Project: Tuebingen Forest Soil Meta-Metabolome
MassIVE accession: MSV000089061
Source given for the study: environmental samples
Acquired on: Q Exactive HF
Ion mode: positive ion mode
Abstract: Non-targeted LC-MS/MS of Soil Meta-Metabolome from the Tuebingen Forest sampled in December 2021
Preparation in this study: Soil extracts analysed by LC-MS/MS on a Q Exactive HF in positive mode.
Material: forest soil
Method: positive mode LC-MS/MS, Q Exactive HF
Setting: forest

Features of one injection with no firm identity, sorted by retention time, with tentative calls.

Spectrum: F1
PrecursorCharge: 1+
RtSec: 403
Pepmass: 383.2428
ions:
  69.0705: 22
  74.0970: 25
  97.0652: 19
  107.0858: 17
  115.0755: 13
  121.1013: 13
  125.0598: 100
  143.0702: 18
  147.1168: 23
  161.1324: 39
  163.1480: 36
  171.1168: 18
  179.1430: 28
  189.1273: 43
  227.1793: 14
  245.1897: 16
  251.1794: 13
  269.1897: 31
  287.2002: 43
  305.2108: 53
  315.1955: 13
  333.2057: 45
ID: C21H35O6+; most likely C21H34O6 as [M+H]+. No structure assigned. Confidence 0.88.
Peak formulas, by exact mass: 69.0705 C5H9+; 97.0652 C6H9O+; 107.0858 C8H11+; 115.0755 C6H11O2+; 125.0598 C7H9O2+; 143.0702 C7H11O3+; 161.1324 C12H17+; 163.1480 C12H19+; 171.1168 C13H15+; 179.1430 C12H19O+; 189.1273 C13H17O+; 245.1897 C17H25O+; 251.1794 C19H23+; 269.1897 C19H25O+; 287.2002 C19H27O2+ (loss of C2H8O4); 305.2108 C19H29O3+ (loss of C2H6O3); 315.1955 C20H27O3+ (loss of CH8O3); 333.2057 C20H29O4+ (loss of CH6O2)

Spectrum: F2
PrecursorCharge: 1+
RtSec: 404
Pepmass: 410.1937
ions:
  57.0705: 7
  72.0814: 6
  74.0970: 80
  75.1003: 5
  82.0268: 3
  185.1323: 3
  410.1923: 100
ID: Best ion formula, uncertain: C22H29NNaO5+. Confidence 0.51.
Peak formulas, by exact mass: 57.0705 C4H9+; 72.0814 C4H10N+; 74.0970 C4H12N+; 410.1923 C22H29NNaO5+ precursor

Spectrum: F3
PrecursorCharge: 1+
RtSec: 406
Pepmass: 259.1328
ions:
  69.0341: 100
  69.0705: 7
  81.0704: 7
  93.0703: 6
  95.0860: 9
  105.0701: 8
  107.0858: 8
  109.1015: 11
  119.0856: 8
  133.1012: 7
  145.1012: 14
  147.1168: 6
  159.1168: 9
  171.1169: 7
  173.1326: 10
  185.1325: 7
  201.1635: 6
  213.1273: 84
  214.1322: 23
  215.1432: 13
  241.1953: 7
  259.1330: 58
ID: C16H19O3+; most likely C16H18O3 as [M+H]+. No structure assigned. Confidence 0.76.
Peak formulas, by exact mass: 69.0341 C4H5O+; 69.0705 C5H9+; 81.0704 C6H9+; 93.0703 C7H9+; 95.0860 C7H11+; 105.0701 C8H9+; 107.0858 C8H11+; 109.1015 C8H13+; 119.0856 C9H11+; 171.1169 C13H15+ (loss of C3H4O3); 185.1325 C14H17+ (loss of C2H2O3); 213.1273 C15H17O+ (loss of CH2O2); 215.1432 C15H19O+ (loss of CO2); 259.1330 C16H19O3+ precursor

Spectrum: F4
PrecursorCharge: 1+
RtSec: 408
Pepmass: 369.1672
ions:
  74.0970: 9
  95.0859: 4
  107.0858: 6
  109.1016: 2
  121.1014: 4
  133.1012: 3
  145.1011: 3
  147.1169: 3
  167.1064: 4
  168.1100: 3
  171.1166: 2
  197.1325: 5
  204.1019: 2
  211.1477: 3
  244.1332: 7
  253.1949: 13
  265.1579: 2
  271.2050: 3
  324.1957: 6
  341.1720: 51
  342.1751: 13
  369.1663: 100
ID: Best ion formula, uncertain: C20H26NaO5+. Confidence 0.60.
Peak formulas, by exact mass: 95.0859 C7H11+; 107.0858 C8H11+; 109.1016 C8H13+; 167.1064 C10H15O2+; 171.1166 C13H15+; 197.1325 C15H17+; 211.1477 C16H19+; 341.1720 C19H26NaO4+ (loss of CO); 369.1663 C20H26NaO5+ precursor
Structure candidates for C20H26O5 [M+Na]+, most likely first: gibberellin A4 methyl ester, C=C1CC23CC1CCC2C12CCC(O)C(C)(C(=O)O1)C2C3C(=O)OC (0.14); none of these (0.86)

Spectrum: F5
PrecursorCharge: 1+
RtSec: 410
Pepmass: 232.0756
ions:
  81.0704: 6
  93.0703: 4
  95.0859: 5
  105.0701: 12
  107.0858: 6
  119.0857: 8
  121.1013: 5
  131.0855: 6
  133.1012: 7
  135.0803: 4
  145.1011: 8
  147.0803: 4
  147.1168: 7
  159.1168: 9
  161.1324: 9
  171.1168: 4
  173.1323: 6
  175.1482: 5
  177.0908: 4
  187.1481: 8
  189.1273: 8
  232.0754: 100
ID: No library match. No confident formula. Small ions: 119.0857 C9H11+, 107.0858 C8H11+, 105.0701 C8H9+, 95.0859 C7H11+, 93.0703 C7H9+, 81.0704 C6H9+.

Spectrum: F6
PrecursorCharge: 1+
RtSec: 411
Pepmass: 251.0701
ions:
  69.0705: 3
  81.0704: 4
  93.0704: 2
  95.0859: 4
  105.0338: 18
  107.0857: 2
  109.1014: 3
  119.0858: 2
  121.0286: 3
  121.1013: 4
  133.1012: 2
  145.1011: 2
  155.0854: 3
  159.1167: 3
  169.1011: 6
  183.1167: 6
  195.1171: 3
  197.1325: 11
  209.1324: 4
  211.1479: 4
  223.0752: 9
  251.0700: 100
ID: Best ion formula, uncertain: C16H11O3+.

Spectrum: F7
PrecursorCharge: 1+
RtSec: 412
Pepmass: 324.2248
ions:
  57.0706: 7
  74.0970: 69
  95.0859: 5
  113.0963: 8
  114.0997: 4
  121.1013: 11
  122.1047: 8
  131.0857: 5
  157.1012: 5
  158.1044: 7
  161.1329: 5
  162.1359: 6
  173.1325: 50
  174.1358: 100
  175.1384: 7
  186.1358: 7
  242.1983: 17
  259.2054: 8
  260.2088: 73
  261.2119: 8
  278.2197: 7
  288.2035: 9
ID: Best ion formula, uncertain: C19H31O4+. The selected precursor is its M+1 isotope peak.

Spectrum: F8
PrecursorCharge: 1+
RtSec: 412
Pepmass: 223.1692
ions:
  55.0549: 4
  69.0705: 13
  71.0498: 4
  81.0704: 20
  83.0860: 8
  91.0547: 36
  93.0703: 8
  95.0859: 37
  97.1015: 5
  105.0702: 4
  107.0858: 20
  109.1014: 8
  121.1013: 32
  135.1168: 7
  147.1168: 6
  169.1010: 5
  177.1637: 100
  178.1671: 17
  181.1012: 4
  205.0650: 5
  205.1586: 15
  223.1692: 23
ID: Composition C14H23O2+; not identified further. This scan alone may not settle the call. Confidence 0.98.
Peak formulas, by exact mass: 55.0549 C4H7+; 69.0705 C5H9+; 71.0498 C4H7O+; 81.0704 C6H9+; 83.0860 C6H11+; 91.0547 C7H7+; 93.0703 C7H9+; 95.0859 C7H11+; 97.1015 C7H13+; 105.0702 C8H9+; 107.0858 C8H11+; 109.1014 C8H13+; 177.1637 C13H21+ (loss of CH2O2); 205.1586 C14H21O+ (loss of H2O); 223.1692 C14H23O2+ precursor

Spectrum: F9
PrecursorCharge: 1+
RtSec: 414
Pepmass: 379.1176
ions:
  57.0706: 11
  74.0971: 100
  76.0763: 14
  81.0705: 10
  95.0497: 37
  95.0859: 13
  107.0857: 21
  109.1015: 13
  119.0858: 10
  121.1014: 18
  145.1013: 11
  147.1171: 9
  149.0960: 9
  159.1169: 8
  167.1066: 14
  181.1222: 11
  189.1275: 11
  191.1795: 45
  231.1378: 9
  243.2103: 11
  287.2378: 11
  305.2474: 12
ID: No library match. No confident formula. Small ions: 119.0858 C9H11+, 109.1015 C8H13+, 107.0857 C8H11+, 95.0859 C7H11+, 95.0497 C6H7O+, 81.0705 C6H9+, 76.0763 C3H10NO+.

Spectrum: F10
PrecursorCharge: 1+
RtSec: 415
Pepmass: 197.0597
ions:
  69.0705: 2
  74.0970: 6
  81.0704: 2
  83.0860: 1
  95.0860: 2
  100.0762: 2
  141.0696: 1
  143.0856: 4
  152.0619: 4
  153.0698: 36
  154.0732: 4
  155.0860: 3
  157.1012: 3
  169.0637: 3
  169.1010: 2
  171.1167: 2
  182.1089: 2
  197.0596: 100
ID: Best ion formula, uncertain: C13H9O2+. Confidence 0.60.
Peak formulas, by exact mass: 152.0619 C12H8+•; 153.0698 C12H9+ (loss of CO2); 197.0596 C13H9O2+ precursor
Structure candidates for C13H8O2 [M+H]+, most likely first: O=C1C=C2C3=CC4=CC=CC4(C=C2O1)C3 (0.13); azuleno[2,1-c]pyran-1-one, O=c1occc2c3cccccc-3cc12 (0.08); cyclopenta[a]indene-2-carboxylic acid, O=C(O)C1=CC2=Cc3ccccc3C2=C1 (0.05); 2-[2-(furan-2-yl)ethynyl]benzaldehyde, O=Cc1ccccc1C#Cc1ccco1 (0.03); none of these (0.71)

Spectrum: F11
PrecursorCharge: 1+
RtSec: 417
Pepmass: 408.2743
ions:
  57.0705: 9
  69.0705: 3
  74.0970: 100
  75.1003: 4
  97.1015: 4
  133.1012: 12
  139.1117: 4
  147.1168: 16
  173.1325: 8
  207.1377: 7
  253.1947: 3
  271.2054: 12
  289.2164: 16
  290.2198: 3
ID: Best ion formula, uncertain: C23H38NO5+. Confidence 0.79.
Peak formulas, by exact mass: 57.0705 C4H9+; 74.0970 C4H12N+; 97.1015 C7H13+; 207.1377 C13H19O2+; 271.2054 C19H27O+; 289.2164 C19H29O2+

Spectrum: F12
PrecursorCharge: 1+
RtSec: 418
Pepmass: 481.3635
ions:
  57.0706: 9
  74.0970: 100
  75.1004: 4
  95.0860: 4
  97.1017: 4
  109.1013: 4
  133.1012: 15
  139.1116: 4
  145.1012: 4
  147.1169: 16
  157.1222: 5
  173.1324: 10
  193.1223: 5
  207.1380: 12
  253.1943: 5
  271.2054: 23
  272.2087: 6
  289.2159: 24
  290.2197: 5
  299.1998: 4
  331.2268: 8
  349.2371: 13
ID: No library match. Candidate ion formulas, none certain: C27H49N2O5+, score 0.60. Under C27H49N2O5+: fragments: 349.2371 C21H33O4+, 289.2159 C19H29O2+, 207.1380 C13H19O2+, 193.1223 C12H17O2+, 157.1222 C9H17O2+, 139.1116 C9H15O+, 97.1017 C7H13+, 95.0860 C7H11+, 74.0970 C4H12N+, 57.0706 C4H9+.

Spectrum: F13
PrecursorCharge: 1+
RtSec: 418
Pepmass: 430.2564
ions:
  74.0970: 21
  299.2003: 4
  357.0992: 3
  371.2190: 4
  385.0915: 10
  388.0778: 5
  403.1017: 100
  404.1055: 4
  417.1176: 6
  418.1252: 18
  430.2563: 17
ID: Best ion formula, uncertain: C23H37NNaO5+. Another ion of the same compound would help confirm this. Much of the strong signal is not assigned to this ion.

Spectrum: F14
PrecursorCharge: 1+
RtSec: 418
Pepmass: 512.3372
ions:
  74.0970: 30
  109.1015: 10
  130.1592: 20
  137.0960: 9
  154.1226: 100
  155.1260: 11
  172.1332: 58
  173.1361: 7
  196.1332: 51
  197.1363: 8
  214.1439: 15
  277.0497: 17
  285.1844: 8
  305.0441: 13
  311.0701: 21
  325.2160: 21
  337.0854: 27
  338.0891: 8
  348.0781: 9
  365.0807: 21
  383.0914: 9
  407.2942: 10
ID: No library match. Candidate ion formulas, none certain: C31H46NO5+, score 0.61. Under C31H46NO5+: fragment formulas: 407.2942 C28H39O2+, 325.2160 C22H29O2+, 285.1844 C19H25O2+, 214.1439 C11H20NO3+, 196.1332 C11H18NO2+, 172.1332 C9H18NO2+, 154.1226 C9H16NO+, 137.0960 C9H13O+, 130.1592 C8H20N+, 109.1015 C8H13+, 74.0970 C4H12N+.

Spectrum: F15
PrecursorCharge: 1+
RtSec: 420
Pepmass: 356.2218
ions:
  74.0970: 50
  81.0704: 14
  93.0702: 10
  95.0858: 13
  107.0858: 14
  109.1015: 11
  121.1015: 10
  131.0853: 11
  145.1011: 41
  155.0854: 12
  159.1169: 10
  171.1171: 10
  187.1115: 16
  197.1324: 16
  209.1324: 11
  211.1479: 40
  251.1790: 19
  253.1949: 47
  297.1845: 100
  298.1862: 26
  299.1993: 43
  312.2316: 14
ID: Best ion formula, uncertain: C22H30NO3+. Confidence 0.77.
Peak formulas, by exact mass: 74.0970 C4H12N+; 81.0704 C6H9+; 93.0702 C7H9+; 95.0858 C7H11+; 107.0858 C8H11+; 109.1015 C8H13+; 155.0854 C12H11+; 171.1171 C13H15+; 187.1115 C13H15O+; 197.1324 C15H17+; 209.1324 C16H17+; 211.1479 C16H19+; 251.1790 C19H23+; 253.1949 C19H25+; 297.1845 C20H25O2+ (loss of C2H5NO)

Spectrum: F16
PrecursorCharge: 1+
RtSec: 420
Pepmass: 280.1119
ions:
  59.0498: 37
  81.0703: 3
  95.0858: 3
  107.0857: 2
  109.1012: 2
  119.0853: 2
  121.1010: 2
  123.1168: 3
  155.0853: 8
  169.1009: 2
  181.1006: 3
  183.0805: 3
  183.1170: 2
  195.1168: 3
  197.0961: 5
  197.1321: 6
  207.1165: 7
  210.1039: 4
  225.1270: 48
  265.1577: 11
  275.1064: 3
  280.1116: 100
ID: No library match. No confident formula. Small ions: 155.0853 C12H11+, 107.0857 C8H11+, 95.0858 C7H11+, 81.0703 C6H9+.

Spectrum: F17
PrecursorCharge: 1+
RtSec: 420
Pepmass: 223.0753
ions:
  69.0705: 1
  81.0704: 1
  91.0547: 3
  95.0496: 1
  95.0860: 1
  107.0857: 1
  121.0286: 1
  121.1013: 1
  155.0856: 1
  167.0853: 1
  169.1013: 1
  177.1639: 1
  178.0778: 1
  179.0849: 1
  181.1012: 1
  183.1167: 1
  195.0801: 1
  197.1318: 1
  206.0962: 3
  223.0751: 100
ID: C15H11O2+; most likely C15H10O2 as [M+H]+. No structure assigned.

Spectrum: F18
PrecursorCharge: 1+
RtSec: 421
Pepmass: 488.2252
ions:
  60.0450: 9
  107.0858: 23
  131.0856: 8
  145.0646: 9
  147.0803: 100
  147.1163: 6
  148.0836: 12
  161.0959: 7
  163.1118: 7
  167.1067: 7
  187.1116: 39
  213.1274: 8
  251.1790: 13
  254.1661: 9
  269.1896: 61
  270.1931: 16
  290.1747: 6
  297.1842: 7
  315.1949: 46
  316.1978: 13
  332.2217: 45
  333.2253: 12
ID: Likely calcium adduct ion: CaC18H39N3O8Na+. Confidence 0.51.

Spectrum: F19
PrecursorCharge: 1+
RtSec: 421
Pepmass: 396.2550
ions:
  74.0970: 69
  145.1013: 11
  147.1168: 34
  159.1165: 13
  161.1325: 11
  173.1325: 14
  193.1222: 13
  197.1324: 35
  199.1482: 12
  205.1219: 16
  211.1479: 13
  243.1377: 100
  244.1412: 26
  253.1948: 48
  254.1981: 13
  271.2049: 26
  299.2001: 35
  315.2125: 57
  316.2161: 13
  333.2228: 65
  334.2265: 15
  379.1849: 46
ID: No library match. No confident formula. Small ions: 161.1325 C12H17+, 74.0970 C4H12N+.

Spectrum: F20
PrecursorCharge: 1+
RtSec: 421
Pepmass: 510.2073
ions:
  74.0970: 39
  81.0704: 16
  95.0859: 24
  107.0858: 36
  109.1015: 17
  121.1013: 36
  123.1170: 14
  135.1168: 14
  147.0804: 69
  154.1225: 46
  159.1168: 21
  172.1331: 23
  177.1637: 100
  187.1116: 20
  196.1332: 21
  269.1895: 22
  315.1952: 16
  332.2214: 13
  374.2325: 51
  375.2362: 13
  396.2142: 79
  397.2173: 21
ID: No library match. Candidate ion formulas, none certain: C23H32N3O10+, score 0.11. Small ions: 172.1331 C9H18NO2+, 154.1225 C9H16NO+, 147.0804 C10H11O+, 109.1015 C8H13+, 107.0858 C8H11+, 95.0859 C7H11+, 81.0704 C6H9+, 74.0970 C4H12N+.

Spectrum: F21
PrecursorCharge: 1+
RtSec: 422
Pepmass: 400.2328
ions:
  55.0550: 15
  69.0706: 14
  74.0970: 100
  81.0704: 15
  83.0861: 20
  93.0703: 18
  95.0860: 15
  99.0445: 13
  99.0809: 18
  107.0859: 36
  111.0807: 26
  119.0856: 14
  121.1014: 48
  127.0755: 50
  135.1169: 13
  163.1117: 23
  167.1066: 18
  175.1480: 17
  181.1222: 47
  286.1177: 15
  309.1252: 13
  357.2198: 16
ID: Best ion formula, uncertain: C20H34NO7+. Confidence 0.84.
Peak formulas, by exact mass: 55.0550 C4H7+; 69.0706 C5H9+; 81.0704 C6H9+; 83.0861 C6H11+; 93.0703 C7H9+; 95.0860 C7H11+; 99.0445 C5H7O2+; 99.0809 C6H11O+; 107.0859 C8H11+; 111.0807 C7H11O+; 119.0856 C9H11+; 127.0755 C7H11O2+; 163.1117 C11H15O+; 167.1066 C10H15O2+; 175.1480 C13H19+; 181.1222 C11H17O2+

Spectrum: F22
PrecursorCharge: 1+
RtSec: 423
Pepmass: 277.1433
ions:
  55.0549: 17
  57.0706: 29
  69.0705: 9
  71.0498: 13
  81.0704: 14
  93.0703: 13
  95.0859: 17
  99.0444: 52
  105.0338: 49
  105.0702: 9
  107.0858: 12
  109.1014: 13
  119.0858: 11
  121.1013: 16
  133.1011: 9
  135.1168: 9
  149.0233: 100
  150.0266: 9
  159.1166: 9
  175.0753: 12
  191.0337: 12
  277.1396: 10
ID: C16H21O4+; most likely C16H20O4 as [M+H]+. No structure assigned. Confidence 0.79.
Peak formulas, by exact mass: 55.0549 C4H7+; 57.0706 C4H9+; 69.0705 C5H9+; 71.0498 C4H7O+; 81.0704 C6H9+; 93.0703 C7H9+; 95.0859 C7H11+; 99.0444 C5H7O2+; 105.0338 C7H5O+; 105.0702 C8H9+; 107.0858 C8H11+; 109.1014 C8H13+; 119.0858 C9H11+; 149.0233 C8H5O3+; 175.0753 C11H11O2+; 191.0337 C10H7O4+ (loss of C6H14)
